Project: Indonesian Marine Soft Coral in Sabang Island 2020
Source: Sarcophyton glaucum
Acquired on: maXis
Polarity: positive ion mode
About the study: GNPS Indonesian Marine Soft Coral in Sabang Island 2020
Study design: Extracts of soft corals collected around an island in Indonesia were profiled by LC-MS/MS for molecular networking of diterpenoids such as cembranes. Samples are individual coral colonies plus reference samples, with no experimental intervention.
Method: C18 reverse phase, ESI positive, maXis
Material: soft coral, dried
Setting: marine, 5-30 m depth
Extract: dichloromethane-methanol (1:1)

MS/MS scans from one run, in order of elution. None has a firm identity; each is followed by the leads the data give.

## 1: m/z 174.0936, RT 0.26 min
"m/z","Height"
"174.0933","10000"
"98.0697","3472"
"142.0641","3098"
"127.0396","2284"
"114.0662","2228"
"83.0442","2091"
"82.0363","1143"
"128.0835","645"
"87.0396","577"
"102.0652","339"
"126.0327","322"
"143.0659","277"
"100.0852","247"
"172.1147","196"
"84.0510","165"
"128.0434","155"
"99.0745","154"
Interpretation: No formula scored well. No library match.

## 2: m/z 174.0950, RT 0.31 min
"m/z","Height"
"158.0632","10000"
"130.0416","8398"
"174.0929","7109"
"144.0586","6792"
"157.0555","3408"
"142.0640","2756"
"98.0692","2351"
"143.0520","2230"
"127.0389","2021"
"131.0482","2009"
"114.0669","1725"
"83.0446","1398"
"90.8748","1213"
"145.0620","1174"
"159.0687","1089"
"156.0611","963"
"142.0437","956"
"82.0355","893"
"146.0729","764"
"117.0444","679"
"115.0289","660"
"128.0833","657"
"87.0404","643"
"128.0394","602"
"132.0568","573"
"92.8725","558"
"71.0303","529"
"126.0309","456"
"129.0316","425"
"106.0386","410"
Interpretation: Losses from the precursor: CH5N to 143.0520. No formula scored well. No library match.

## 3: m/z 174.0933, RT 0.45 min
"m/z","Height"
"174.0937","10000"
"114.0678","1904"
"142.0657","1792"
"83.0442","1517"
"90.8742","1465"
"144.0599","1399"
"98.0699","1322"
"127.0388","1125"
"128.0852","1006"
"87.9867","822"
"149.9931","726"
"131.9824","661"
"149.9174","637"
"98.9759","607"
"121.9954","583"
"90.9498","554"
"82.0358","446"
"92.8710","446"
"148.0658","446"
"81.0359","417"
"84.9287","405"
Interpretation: Losses from the precursor: CH4O to 142.0657. Fragments with one fitting formula: 142.0657 C10H8N+. No formula scored well. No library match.

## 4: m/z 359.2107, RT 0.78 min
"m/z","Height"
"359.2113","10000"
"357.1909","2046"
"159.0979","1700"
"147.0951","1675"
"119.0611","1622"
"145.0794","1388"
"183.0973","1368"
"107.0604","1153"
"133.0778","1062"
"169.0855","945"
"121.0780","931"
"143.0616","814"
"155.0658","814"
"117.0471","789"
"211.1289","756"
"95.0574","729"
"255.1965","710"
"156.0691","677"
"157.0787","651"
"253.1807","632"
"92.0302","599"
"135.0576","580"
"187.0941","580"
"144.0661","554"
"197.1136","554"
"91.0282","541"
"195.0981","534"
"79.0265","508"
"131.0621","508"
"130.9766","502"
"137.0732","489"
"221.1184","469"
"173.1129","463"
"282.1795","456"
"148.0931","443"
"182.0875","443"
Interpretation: Fragments with one fitting formula: 144.0661 C6H10NO3+, 107.0604 C6H7N2+. No formula scored well. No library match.

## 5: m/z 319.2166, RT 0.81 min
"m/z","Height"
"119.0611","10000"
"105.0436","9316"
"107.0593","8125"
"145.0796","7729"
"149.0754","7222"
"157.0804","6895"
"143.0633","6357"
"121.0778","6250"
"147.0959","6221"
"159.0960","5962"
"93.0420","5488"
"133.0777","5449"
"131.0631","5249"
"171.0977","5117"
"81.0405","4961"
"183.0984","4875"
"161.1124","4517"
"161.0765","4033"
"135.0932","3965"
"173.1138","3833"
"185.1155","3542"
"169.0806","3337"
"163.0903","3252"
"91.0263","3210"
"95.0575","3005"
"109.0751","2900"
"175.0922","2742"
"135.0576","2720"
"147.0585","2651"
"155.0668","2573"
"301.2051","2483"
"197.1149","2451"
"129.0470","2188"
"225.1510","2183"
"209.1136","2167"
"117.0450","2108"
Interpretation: Losses from the precursor: H2O to 301.2051. Fragments with one fitting formula: 117.0450 C7H5N2+. No formula scored well. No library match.

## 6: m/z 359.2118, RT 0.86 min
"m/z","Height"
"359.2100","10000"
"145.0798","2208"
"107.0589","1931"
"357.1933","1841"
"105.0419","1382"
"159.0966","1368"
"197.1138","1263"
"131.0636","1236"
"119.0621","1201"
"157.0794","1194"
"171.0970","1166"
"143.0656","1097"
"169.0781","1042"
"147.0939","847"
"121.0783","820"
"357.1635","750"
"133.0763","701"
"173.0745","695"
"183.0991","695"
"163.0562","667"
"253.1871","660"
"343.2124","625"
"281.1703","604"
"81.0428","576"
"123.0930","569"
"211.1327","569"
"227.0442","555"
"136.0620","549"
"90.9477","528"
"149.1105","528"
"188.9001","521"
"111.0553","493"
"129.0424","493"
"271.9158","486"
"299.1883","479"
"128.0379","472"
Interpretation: Fragments with one fitting formula: 136.0620 C5H6N5+, 111.0553 C5H7N2O+. No formula scored well. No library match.

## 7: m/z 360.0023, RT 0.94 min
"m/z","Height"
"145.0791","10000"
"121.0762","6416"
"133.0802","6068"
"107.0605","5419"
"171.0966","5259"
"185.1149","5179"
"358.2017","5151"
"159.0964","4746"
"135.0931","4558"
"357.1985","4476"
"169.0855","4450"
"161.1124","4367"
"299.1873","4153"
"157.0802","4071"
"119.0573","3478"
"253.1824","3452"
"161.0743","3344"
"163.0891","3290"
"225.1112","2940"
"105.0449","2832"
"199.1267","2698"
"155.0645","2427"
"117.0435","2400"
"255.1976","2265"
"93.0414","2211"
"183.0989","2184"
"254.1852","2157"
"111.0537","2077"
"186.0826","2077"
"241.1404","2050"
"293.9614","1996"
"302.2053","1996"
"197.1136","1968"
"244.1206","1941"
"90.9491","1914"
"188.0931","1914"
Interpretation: Fragments with one fitting formula: 107.0605 C6H7N2+, 105.0449 C6H5N2+. No formula scored well. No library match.

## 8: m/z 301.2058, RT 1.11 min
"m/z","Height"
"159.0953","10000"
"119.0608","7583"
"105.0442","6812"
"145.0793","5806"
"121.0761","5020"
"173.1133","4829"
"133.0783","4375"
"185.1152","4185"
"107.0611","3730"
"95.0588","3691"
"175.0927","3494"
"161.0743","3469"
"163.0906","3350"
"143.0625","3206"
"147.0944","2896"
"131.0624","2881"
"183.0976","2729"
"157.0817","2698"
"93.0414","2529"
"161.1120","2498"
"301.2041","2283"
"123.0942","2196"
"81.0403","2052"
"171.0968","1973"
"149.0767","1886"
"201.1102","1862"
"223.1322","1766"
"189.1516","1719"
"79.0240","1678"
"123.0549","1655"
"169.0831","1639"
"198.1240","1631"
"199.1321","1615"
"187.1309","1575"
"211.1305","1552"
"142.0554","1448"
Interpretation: No formula scored well. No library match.
